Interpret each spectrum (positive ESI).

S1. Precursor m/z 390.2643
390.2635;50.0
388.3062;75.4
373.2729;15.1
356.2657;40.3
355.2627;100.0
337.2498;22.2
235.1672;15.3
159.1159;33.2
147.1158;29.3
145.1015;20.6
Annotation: Tentative composition C23H36NO4+. Some main peaks are unassigned, so the spectrum may be mixed. Retention time: 5.5 min.

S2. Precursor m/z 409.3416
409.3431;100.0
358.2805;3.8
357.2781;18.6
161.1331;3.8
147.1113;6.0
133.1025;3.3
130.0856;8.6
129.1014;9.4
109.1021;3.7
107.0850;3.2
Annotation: Tentative composition C24H45N2O3+. Retention time: 6.0 min.

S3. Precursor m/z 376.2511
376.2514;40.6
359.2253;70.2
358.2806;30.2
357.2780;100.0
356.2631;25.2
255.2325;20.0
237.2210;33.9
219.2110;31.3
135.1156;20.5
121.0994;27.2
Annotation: Tentative composition C19H38NO4S+. The call may need more than this one scan. Retention time: 6.1 min.
Annotated peaks: 376.2514 C19H38NO4S+ precursor; 359.2253 C19H35O4S+ (NH3 lost); 255.2325 C16H31O2+; 237.2210 C16H29O+; 219.2110 C16H27+; 135.1156 C10H15+
Candidates for C19H37NO4S [M+H]+, with the chance of each: 3-hydroxytetradecanoyl methionine, CCCCCCCCCCCC(O)CC(=O)NC(CCSC)C(=O)O (in silico) 11%; not listed 89%

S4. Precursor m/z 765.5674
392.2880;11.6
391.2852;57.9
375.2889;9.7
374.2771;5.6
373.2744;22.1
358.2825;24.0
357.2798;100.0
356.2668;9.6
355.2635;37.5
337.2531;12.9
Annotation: Tentative composition C48H77O7+. Retention time: 5.6 min.
Annotated peaks: 391.2852 C24H39O4+; 375.2889 C24H39O3+; 373.2744 C24H37O3+; 357.2798 C24H37O2+; 355.2635 C24H35O2+; 337.2531 C24H33O+

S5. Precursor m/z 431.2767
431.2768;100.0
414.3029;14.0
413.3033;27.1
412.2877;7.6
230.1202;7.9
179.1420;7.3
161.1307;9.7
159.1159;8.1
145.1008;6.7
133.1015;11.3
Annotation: Ion formula C24H40NaO5+; adduct and structure open. This scan alone may not settle the call. Retention time: 5.3 min.
Annotated peaks: 431.2768 C24H40NaO5+ precursor; 179.1420 C12H19O+; 159.1159 C12H15+; 145.1008 C11H13+; 133.1015 C10H13+

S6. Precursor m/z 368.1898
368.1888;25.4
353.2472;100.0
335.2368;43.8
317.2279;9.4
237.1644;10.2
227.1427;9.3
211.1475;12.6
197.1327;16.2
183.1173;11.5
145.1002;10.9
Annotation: Ion formula C19H30NO4S+; adduct and structure open. This scan alone may not settle the call. Some main peaks are unassigned, so the spectrum may be mixed. Retention time: 4.9 min.

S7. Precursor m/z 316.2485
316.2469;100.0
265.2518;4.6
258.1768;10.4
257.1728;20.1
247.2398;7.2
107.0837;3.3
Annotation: Tentative composition C17H34NO4+. Retention time: 5.0 min.

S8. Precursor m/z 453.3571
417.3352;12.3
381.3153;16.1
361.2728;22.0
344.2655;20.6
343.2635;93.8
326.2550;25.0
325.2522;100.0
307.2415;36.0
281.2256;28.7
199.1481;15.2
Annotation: Tentative composition C27H49O5+. Some main peaks are unassigned, so the spectrum may be mixed. Retention time: 5.3 min.

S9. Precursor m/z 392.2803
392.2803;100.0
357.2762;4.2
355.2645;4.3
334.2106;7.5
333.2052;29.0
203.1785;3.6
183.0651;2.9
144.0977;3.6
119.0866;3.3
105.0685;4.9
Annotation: Tentative composition C23H38NO4+. This scan alone may not settle the call. Retention time: 5.9 min.
Annotated peaks: 392.2803 C23H38NO4+ precursor; 333.2052 C20H29O4+ (C3H9N lost); 203.1785 C15H23+; 183.0651 C9H11O4+

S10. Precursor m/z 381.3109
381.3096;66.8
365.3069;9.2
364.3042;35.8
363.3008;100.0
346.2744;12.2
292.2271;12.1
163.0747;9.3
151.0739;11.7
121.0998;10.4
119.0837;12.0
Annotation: Tentative composition C22H41N2O3+. This scan alone may not settle the call. Retention time: 5.1 min.
Annotated peaks: 381.3096 C22H41N2O3+ precursor; 363.3008 C22H39N2O2+ (H2O lost); 346.2744 C22H36NO2+ (H2O + NH3 lost); 292.2271 C18H30NO2+ (C4H11NO lost); 163.0747 C10H11O2+

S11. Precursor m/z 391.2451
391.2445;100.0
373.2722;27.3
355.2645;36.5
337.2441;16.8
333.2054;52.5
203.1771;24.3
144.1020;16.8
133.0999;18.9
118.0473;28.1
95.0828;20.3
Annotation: Tentative composition C21H36NaO5+. Retention time: 5.8 min.

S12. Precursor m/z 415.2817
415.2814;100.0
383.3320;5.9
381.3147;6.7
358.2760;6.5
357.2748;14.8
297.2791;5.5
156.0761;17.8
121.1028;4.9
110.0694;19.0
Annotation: Ion C24H40NaO4+, likely [M+Na]+ of C24H40O4; structure open. Retention time: 6.0 min.
Annotated peaks: 415.2814 C24H40NaO4+ precursor; 357.2748 C22H38NaO2+ (C2H2O2 lost); 297.2791 C19H37O2+
Candidates for C24H40O4 [M+Na]+, with the chance of each: Deoxycholic acid, CC(CCC(=O)O)C1CCC2C3CCC4CC(O)CCC4(C)C3CC(O)C12C 33%; Hyodeoxycholic acid, CC(CCC(=O)O)C1CCC2C3CC(O)C4CC(O)CCC4(C)C3CCC12C 4%; not listed 63%

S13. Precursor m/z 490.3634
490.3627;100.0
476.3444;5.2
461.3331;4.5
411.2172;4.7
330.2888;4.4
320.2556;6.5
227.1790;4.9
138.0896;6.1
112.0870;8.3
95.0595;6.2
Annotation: Tentative composition C28H48N3O4+. This scan alone may not settle the call. Retention time: 5.1 min.
Annotated peaks: 490.3627 C28H48N3O4+ precursor; 476.3444 C27H46N3O4+ (CH2 lost); 330.2888 C21H36N3+; 320.2556 C15H34N3O4+; 227.1790 C17H23+; 112.0870 C5H10N3+; 95.0595 C5H7N2+

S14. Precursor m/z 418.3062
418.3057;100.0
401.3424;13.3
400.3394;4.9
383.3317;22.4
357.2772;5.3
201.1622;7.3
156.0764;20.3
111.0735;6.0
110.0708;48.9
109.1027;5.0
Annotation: Ion C24H40N3O3+, likely [M+H]+ of C24H39N3O3; structure open. Class: Carboxylic acids and derivatives. This scan alone may not settle the call. Retention time: 6.0 min.
Annotated peaks: 418.3057 C24H40N3O3+ precursor; 201.1622 C15H21+; 156.0764 C6H10N3O2+; 110.0708 C5H8N3+

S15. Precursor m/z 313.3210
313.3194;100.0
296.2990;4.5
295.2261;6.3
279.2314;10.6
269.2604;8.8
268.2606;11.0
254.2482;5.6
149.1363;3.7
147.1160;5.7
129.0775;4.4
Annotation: Ion formula C19H41N2O+; adduct and structure open. This scan alone may not settle the call. Retention time: 5.8 min.

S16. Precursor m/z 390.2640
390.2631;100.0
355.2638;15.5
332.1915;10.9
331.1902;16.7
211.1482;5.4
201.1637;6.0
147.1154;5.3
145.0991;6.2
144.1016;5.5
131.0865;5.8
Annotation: Tentative composition C23H36NO4+. Retention time: 5.5 min.

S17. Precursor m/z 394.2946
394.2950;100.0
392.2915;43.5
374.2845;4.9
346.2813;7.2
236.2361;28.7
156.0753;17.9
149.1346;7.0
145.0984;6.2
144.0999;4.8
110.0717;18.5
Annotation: Tentative composition C23H40NO4+. This scan alone may not settle the call. Retention time: 5.7 min.

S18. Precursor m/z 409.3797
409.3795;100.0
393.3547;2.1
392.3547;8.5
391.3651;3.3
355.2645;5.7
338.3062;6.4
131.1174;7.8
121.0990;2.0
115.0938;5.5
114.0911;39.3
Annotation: Ranked ion formulas (unconfirmed): C25H49N2O2+ (49% of fragment height). The first would be C25H48N2O2 as [M+H]+. If C25H49N2O2+: fragments: 391.3651 C25H47N2O+, 338.3062 C21H40NO2+, 131.1174 C6H15N2O+, 114.0911 C6H12NO+. Retention time: 5.4 min.

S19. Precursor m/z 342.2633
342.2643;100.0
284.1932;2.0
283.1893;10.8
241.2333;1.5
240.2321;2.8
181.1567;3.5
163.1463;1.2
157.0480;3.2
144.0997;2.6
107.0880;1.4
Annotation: Tentative composition C19H36NO4+. This scan alone may not settle the call. Retention time: 5.2 min.

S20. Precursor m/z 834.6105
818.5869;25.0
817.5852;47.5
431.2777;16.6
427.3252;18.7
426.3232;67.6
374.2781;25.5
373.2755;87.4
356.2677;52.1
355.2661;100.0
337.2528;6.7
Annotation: Ion formula C48H84NO10+; adduct and structure open. Class: Steroids and steroid derivatives. Retention time: 5.2 min.
Annotated peaks: 818.5869 C48H82O10+•; 817.5852 C48H81O10+ (NH3 lost); 431.2777 C26H39O5+; 426.3232 C24H44NO5+; 337.2528 C24H33O+

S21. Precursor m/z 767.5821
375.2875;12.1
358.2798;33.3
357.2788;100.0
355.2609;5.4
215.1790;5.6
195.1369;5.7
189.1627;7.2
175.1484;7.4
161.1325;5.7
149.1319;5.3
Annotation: Tentatively CC(CCC(=O)OC1CCC2(C)C(CCC3C2CC(O)C2(C)C(C(C)CCC(=O)O)CCC32)C1)C1CCC2C3CCC4CC(O)CCC4(C)C3CC(O)C12C or a related isomer (C48H78O7, [M+H]+). Class: Steroids and steroid derivatives. Retention time: 5.4 min.
Annotated peaks: 375.2875 C24H39O3+; 357.2788 C24H37O2+; 355.2609 C24H35O2+; 215.1790 C16H23+; 195.1369 C12H19O2+; 189.1627 C14H21+; 175.1484 C13H19+; 161.1325 C12H17+; 149.1319 C11H17+
Candidates for C48H78O7 [M+H]+, with the chance of each: CC(CCC(=O)OC1CCC2(C)C(C1)CC(O)C1C2CCC2(C)C(C(C)CCC(=O)O)CCC12)C1CCC2C3C(O)CC4CC(O)CCC4(C)C3CCC12C 12%; CC(CCC(=O)OC1CCC2(C)C(CCC3C2CC(O)C2(C)C(C(C)CCC(=O)O)CCC32)C1)C1CCC2C3CCC4CC(O)CCC4(C)C3CC(O)C12C 8%; CC(CCC(=O)O)C1CCC2C3C(O)CC4CC(OC(=O)CCC(C)C5CCC6C7CCC8CC(O)CCC8(C)C7CC(O)C56C)CCC4(C)C3CCC12C 3%; CC(CCC(=O)OC1CCC2(C)C(C1)CC(O)C1C2CCC2(C)C(C(C)CCC(=O)O)CCC12)C1CCC2C3CC(O)C4CC(O)CCC4(C)C3CCC12C 3%; CC(CCC(=O)OC1CC2CC(O)CCC2(C)C2CCC3(C)C(C(C)CCC(=O)O)CCC3C12)C1CCC2C3C(O)CC4CC(O)CCC4(C)C3CCC12C 3%; not listed 71%

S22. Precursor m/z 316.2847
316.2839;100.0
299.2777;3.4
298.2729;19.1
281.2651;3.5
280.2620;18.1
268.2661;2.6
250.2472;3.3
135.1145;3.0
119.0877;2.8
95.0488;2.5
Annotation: Ion C18H38NO3+, likely [M+H]+ of C18H37NO3; structure open. Retention time: 5.5 min.
Annotated peaks: 316.2839 C18H38NO3+ precursor; 298.2729 C18H36NO2+ (H2O lost); 280.2620 C18H34NO+ (2 H2O lost); 95.0488 C6H7O+
Candidates for C18H37NO3 [M+H]+, with the chance of each: Prosopine, CC(O)CCCCCCCCCCC1CCC(O)C(CO)N1 29%; not listed 71%

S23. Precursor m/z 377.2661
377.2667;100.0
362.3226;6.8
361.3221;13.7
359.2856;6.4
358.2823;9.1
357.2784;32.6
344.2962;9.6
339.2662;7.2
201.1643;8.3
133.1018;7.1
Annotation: Tentative composition C21H38NaO4+. This ion alone may not settle the call. Retention time: 6.1 min.

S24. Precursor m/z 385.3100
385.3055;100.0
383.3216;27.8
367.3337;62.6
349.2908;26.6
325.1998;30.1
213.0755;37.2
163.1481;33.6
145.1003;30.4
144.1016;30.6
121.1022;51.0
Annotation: Tentative composition C26H41O2+. Retention time: 5.1 min.

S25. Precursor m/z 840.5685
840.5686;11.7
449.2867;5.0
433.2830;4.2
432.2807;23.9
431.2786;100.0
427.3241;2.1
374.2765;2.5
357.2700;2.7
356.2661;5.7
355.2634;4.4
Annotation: Tentative composition C48H80NaO10+. What was isolated is the M+1 isotope of that ion. Retention time: 5.2 min.

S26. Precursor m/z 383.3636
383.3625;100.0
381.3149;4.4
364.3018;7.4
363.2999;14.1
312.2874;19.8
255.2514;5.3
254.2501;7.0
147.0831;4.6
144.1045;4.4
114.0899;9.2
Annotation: Tentative composition C23H47N2O2+. This scan alone may not settle the call. Retention time: 5.0 min.

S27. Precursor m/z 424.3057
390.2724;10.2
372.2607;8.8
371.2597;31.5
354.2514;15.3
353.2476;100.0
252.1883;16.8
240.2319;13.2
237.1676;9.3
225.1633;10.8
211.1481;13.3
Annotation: Ion C24H42NO5+, likely [M+NH4]+ of C24H38O5; structure open. Class: Steroids and steroid derivatives. Retention time: 5.1 min.
Annotated peaks: 371.2597 C24H35O3+ (2 H2O + NH3 lost); 353.2476 C24H33O2+ (H9NO3 lost); 240.2319 C15H30NO+; 237.1676 C11H25O5+; 225.1633 C17H21+; 211.1481 C16H19+
Candidates for C24H38O5 [M+NH4]+, with the chance of each: 3-alpha-7-beta-12-keto, CC(CCC(=O)O)C1CCC2C3C(O)CC4CC(O)CCC4(C)C3CC(=O)C12C 26%; 7-Ketodeoxycholic acid, CC(CCC(=O)O)C1CCC2C3C(=O)CC4CC(O)CCC4(C)C3CC(O)C12C 12%; CC(CCC(=O)O)C1CCC2C3CCC4CC(O)CC(=O)C4(C)C3CC(O)C12C 5%; 3beta,7alpha,12alpha-Trihydroxychol-5-en-24-oic Acid, CC(CCC(=O)O)C1CCC2C3C(O)C=C4CC(O)CCC4(C)C3CC(O)C12C 4%; CC(CCC(=O)O)C1CCC2C3C(=O)CC4CCCC(O)C4(C)C3CC(O)C12C 4%; not listed 49%

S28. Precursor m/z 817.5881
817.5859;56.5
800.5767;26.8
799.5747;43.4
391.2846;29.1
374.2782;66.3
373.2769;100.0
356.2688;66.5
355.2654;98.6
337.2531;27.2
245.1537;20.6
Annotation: Ion formula C48H81O10+; adduct and structure open. This scan alone may not settle the call. Retention time: 5.2 min.

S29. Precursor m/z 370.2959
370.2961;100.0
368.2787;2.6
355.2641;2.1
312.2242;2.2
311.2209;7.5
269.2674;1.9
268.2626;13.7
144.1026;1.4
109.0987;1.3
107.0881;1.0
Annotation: Tentatively the lipid CAR 14:1 (C21H40NO4, [M]+). Retention time: 5.8 min.
Annotated peaks: 370.2961 C21H40NO4+ precursor; 311.2209 C18H31O4+ (C3H9N lost); 268.2626 C17H34NO+; 144.1026 C7H14NO2+

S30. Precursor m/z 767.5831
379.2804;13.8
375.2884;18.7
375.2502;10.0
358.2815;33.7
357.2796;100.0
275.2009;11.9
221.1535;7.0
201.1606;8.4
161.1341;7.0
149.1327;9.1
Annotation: Tentatively CC(CCC(=O)OC1CCC2(C)C(CCC3C2CC(O)C2(C)C(C(C)CCC(=O)O)CCC32)C1)C1CCC2C3CCC4CC(O)CCC4(C)C3CC(O)C12C or a related isomer (C48H78O7, [M+H]+). Class: Steroids and steroid derivatives. Retention time: 5.9 min.
Annotated peaks: 375.2884 C24H39O3+; 375.2502 C23H35O4+; 357.2796 C24H37O2+; 275.2009 C18H27O2+; 221.1535 C14H21O2+; 149.1327 C11H17+
Candidates for C48H78O7 [M+H]+, with the chance of each: CC(CCC(=O)OC1CCC2(C)C(C1)CC(O)C1C2CCC2(C)C(C(C)CCC(=O)O)CCC12)C1CCC2C3C(O)CC4CC(O)CCC4(C)C3CCC12C 12%; CC(CCC(=O)OC1CCC2(C)C(CCC3C2CC(O)C2(C)C(C(C)CCC(=O)O)CCC32)C1)C1CCC2C3CCC4CC(O)CCC4(C)C3CC(O)C12C 8%; CC(CCC(=O)O)C1CCC2C3C(O)CC4CC(OC(=O)CCC(C)C5CCC6C7CCC8CC(O)CCC8(C)C7CC(O)C56C)CCC4(C)C3CCC12C 3%; CC(CCC(=O)OC1CCC2(C)C(C1)CC(O)C1C2CCC2(C)C(C(C)CCC(=O)O)CCC12)C1CCC2C3CC(O)C4CC(O)CCC4(C)C3CCC12C 3%; CC(CCC(=O)OC1CC2CC(O)CCC2(C)C2CCC3(C)C(C(C)CCC(=O)O)CCC3C12)C1CCC2C3C(O)CC4CC(O)CCC4(C)C3CCC12C 3%; not listed 71%

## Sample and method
Species: Homo sapiens
Mass spectrometer: maXis
Study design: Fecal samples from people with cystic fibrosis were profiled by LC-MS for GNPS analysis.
Clinical group: cystic fibrosis
Material: feces
Study: CF Fecal study
Keywords: cystic fibrosis, fecal
